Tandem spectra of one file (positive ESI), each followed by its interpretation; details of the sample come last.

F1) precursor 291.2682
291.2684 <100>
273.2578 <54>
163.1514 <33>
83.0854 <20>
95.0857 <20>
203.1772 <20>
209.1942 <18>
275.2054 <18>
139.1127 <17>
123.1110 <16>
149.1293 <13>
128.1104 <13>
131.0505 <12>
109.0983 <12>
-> Composition C20H35O+; not identified further. It comes off at 4.1 min.

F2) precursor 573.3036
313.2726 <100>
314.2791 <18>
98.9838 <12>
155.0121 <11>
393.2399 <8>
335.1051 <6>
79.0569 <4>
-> Likely the lipid LPI 16:0 (C25H49O12P, [M+H]+). It comes off at 4.5 min.
Peak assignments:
  m/z 393.2399 C19H38O6P+
  m/z 313.2726 C19H37O3+
  m/z 98.9838 H4O4P+

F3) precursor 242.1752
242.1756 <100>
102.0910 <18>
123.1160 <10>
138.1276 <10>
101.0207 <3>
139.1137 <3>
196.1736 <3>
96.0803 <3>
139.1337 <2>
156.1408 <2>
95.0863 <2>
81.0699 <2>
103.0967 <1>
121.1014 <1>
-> Likely formula C13H23NO3 ([M+H]+, ion C13H24NO3+). It comes off at 3.2 min.
Peak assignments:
  m/z 242.1756 C13H24NO3+ precursor
  m/z 138.1276 C9H16N+
  m/z 123.1160 C9H15+
  m/z 121.1014 C9H13+
  m/z 102.0910 C5H12NO+
  m/z 96.0803 C6H10N+
  m/z 95.0863 C7H11+
  m/z 81.0699 C6H9+
Candidates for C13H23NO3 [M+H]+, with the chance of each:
  0.15 CC1(C)CC(OC(=O)C2CC2)CC(C)(C)N1O
  0.85 other

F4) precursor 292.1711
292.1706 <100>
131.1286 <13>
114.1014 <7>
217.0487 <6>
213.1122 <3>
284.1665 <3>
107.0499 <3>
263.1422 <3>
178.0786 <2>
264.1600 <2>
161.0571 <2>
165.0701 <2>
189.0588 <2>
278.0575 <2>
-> Low-mass fragments fit 165.0701 C13H9+, 131.1286 C5H15N4+. No formula scored well. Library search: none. It comes off at 3.2 min.

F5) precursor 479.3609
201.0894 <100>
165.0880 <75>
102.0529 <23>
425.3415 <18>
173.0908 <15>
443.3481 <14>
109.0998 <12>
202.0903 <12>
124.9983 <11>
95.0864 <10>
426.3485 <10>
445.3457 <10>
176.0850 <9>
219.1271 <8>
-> No formula scored well. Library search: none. It comes off at 4.9 min.

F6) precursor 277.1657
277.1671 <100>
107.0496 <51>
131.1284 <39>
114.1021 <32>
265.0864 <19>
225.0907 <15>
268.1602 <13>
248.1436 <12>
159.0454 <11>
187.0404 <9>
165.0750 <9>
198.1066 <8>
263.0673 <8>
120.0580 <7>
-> Low-mass fragments fit 131.1284 C5H15N4+, 114.1021 C5H12N3+. No formula scored well. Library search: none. It comes off at 3.2 min.

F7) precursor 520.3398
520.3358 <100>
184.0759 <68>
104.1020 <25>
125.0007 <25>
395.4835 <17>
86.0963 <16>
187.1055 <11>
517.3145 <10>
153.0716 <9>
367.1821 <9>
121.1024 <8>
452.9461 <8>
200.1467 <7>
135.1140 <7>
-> Composition C26H51NO7P+; not identified further. It comes off at 4.5 min.

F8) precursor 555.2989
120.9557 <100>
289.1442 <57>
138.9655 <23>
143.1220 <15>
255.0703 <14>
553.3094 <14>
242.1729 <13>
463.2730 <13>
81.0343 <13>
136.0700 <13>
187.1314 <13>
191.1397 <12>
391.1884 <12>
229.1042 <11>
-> No formula scored well. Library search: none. It comes off at 3.3 min.

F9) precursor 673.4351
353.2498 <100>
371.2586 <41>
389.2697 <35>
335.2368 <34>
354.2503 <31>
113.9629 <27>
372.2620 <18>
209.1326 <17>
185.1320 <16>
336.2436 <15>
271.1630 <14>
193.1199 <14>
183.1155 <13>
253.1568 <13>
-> No formula scored well. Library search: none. It comes off at 3.2 min.

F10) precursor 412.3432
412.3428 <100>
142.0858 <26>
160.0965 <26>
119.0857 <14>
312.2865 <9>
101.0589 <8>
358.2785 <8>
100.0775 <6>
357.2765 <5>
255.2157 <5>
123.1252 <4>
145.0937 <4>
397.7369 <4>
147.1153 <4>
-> Best ion formula, uncertain: C24H46NO4+. It comes off at 4.2 min.

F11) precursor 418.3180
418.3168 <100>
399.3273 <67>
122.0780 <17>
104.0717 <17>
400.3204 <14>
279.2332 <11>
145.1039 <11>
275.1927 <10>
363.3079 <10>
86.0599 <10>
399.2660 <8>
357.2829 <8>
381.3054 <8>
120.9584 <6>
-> Low-mass fragments fit 86.0599 C4H8NO+. No formula scored well. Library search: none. It comes off at 3.6 min.

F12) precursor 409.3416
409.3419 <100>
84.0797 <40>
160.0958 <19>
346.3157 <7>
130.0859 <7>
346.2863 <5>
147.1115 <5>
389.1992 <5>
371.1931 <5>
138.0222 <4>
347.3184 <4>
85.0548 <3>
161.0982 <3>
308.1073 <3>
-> Likely formula C24H44N2O3 ([M+H]+, ion C24H45N2O3+). It comes off at 4.4 min.
Peak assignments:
  m/z 409.3419 C24H45N2O3+ precursor
  m/z 346.2863 C23H38O2+•
  m/z 160.0958 C7H14NO3+
  m/z 147.1115 C6H15N2O2+
  m/z 130.0859 C6H12NO2+
  m/z 84.0797 C5H10N+

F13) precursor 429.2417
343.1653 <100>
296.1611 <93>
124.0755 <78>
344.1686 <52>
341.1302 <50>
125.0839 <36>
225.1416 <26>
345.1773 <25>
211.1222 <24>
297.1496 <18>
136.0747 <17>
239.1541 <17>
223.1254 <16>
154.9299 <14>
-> Low-mass fragments fit 124.0755 C7H10NO+. No formula scored well. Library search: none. It comes off at 3.3 min.

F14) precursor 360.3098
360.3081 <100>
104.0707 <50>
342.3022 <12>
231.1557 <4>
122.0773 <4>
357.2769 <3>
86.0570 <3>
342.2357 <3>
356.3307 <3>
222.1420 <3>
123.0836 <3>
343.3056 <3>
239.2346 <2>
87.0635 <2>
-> Likely formula C20H41NO4 ([M+H]+, ion C20H42NO4+). A better scan would help confirm this. It comes off at 4.8 min.
Peak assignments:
  m/z 360.3081 C20H42NO4+ precursor
  m/z 104.0707 C4H10NO2+

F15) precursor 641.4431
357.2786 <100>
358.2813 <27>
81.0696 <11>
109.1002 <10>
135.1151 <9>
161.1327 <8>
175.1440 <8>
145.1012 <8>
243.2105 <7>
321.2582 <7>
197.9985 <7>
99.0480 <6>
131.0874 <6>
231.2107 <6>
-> Low-mass fragments fit 161.1327 C12H17+, 145.1012 C11H13+, 109.1002 C8H13+, 81.0696 C6H9+. No formula scored well. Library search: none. It comes off at 3.6 min.

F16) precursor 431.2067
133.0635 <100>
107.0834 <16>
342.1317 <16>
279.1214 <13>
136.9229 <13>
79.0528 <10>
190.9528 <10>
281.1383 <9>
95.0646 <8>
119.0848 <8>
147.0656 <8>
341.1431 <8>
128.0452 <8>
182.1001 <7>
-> Best ion formula, uncertain: C24H31O7+. It comes off at 4.0 min.
Peak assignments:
  m/z 281.1383 C15H21O5+
  m/z 279.1214 C15H19O5+
  m/z 147.0656 C6H11O4+
  m/z 133.0635 C9H9O+
  m/z 119.0848 C9H11+

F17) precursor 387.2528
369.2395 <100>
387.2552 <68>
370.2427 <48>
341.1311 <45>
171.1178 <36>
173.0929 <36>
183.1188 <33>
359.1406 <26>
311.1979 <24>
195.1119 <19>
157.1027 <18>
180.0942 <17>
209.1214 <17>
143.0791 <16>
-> No formula scored well. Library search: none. It comes off at 3.6 min.

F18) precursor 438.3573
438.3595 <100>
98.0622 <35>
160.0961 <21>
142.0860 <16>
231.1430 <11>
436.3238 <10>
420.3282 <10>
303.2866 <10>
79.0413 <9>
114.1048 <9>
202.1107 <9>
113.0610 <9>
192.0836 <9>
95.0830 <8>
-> Low-mass fragments fit 142.0860 C7H12NO2+. No formula scored well. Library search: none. It comes off at 4.4 min.

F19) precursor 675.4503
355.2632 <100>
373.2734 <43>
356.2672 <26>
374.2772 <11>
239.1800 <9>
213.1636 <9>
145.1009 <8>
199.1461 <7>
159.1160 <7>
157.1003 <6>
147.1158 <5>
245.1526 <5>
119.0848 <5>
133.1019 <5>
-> Low-mass fragments fit 159.1160 C12H15+, 157.1003 C12H13+, 147.1158 C11H15+, 145.1009 C11H13+. No formula scored well. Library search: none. It comes off at 3.4 min.

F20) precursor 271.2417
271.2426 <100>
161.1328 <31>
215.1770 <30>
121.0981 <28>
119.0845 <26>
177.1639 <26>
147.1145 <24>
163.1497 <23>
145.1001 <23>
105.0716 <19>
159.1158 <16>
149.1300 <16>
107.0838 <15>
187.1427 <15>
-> Composition C20H31+; not identified further. A better scan would help confirm this. It comes off at 4.9 min.

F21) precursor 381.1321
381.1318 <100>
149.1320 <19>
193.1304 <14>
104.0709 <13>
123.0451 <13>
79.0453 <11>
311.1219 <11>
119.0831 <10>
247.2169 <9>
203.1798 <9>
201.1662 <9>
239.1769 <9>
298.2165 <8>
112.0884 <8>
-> Best ion formula, uncertain: C20H22NaO6+. A better scan would help confirm this. It comes off at 4.2 min.

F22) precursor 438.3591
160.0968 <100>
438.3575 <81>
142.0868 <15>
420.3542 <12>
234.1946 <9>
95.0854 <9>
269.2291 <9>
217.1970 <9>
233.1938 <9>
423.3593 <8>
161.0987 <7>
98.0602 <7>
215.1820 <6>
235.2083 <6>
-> Low-mass fragments fit 160.0968 C7H14NO3+, 98.0602 C5H8NO+, 95.0854 C7H11+. Formula candidates: C26H48NO4+ 0.21. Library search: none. It comes off at 4.8 min.

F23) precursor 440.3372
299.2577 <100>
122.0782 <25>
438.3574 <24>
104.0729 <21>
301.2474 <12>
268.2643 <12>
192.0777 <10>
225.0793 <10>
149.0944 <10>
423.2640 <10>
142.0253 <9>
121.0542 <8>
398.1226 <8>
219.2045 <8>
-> Best ion formula, uncertain: C25H46NO5+. It comes off at 4.3 min.
Peak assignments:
  m/z 299.2577 C18H35O3+

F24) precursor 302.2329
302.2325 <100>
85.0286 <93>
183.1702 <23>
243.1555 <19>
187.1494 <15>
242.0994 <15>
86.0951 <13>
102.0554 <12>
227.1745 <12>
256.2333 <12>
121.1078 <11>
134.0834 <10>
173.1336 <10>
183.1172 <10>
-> Likely formula C16H31NO4 ([M+H]+, ion C16H32NO4+). It comes off at 3.4 min.

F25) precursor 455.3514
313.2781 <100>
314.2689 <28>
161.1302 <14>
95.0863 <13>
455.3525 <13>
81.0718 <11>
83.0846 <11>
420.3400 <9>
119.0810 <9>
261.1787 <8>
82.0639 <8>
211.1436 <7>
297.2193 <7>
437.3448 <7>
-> Best ion formula, uncertain: C30H47O3+. Some main peaks are unassigned, so the spectrum may be mixed. It comes off at 4.6 min.

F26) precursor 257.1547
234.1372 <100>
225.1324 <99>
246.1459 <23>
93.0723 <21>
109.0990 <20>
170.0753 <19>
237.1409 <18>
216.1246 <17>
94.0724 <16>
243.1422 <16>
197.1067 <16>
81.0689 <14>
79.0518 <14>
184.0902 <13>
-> No formula scored well. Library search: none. It comes off at 4.2 min.

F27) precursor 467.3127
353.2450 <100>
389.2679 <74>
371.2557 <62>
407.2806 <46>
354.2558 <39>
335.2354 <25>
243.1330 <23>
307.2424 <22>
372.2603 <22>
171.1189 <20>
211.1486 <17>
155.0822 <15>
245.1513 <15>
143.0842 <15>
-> No formula scored well. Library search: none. It comes off at 3.2 min.

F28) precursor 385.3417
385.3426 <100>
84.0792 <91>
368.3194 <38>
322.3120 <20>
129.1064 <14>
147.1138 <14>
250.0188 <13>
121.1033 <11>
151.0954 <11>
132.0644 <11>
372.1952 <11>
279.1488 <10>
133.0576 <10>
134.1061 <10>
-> Likely formula C22H44N2O3 ([M+H]+, ion C22H45N2O3+). It comes off at 4.6 min.

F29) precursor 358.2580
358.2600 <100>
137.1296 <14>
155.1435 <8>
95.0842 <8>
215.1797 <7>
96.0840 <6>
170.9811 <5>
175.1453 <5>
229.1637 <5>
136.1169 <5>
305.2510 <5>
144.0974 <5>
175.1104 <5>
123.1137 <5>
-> No formula scored well. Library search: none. It comes off at 3.5 min.
